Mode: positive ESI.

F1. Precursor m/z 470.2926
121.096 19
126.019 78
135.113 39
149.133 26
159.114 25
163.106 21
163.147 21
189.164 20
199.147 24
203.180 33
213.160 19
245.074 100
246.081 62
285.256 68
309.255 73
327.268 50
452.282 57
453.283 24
C25H44NO5S+; most likely C25H43NO5S as [M+H]+. No structure assigned. Likely class: Steroids and steroid derivatives. (p = 0.84). RT = 4.9 min.
Annotated peaks: 126.019 = C5H4NO3+; 149.133 = C11H17+; 163.147 = C12H19+; 189.164 = C14H21+; 199.147 = C15H19+; 203.180 = C15H23+; 285.256 = C21H33+ (C4H11NO5S lost); 309.255 = C23H33+ (C2H11NO5S lost); 452.282 = C25H42NO4S+ (H2O lost)
Possible structures for C25H43NO5S [M+H]+ (probability): CC(CC(=O)NCCS(=O)(=O)O)C1CCC2C3CCC4CC(O)CCC4(C)C3CCC12C (in silico), p=0.17; CC12CCC3C(C(O)CC4CCCCC43C)C1CCC2CCCC(=O)NCCS(=O)(=O)O, p=0.03; not listed, p=0.80

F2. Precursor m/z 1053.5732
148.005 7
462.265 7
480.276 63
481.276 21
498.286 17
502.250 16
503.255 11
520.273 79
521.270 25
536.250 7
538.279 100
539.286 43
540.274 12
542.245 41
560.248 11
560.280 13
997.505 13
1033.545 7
Best ion formula, uncertain: C52H90N2NaO14S2+. Some main peaks are unassigned, so the spectrum may be mixed. RT = 4.4 min

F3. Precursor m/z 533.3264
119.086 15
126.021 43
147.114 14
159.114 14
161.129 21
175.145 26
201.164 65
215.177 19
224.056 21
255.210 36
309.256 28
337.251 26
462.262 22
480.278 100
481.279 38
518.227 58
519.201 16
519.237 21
[M+NH4]+ of C26H45NO7S; probably Taurocholic acid, CC(CCC(=O)NCCS(=O)(=O)O)C1CCC2C3C(O)CC4CC(O)CCC4(C)C3CC(O)C12C or a near isomer. This scan alone may not settle the call. (p = 0.78). RT = 4.4 min.
Annotated peaks: 119.086 = C9H11+; 126.021 = C2H8NO3S+; 161.129 = C7H17N2O2+; 175.145 = C8H19N2O2+; 201.164 = C15H21+; 215.177 = C16H23+; 224.056 = C10H10NO5+; 255.210 = C19H27+; 309.256 = C23H33+; 480.278 = C26H42NO5S+ (2 H2O + NH3 lost)
Possible structures for C26H45NO7S [M+NH4]+ (probability): CC(CCC(=O)NCCS(=O)(=O)O)C1CCC2C3(O)CCC4CC(O)CCC4(C)C3CC(O)C12C, p=0.08; CC(CCC(=O)NCCS(=O)(=O)O)C1C(O)CC2C3C(O)CC4CC(O)CCC4(C)C3CCC21C, p=0.05; Taurocholic acid, CC(CCC(=O)NCCS(=O)(=O)O)C1CCC2C3C(O)CC4CC(O)CCC4(C)C3CC(O)C12C, p=0.05; not listed, p=0.82

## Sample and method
Source given for the study: animalia
Acquired on: maXis
Preparation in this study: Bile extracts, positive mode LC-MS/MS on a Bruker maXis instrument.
Material: bile
Method: positive mode LC-MS/MS, maXis
Project: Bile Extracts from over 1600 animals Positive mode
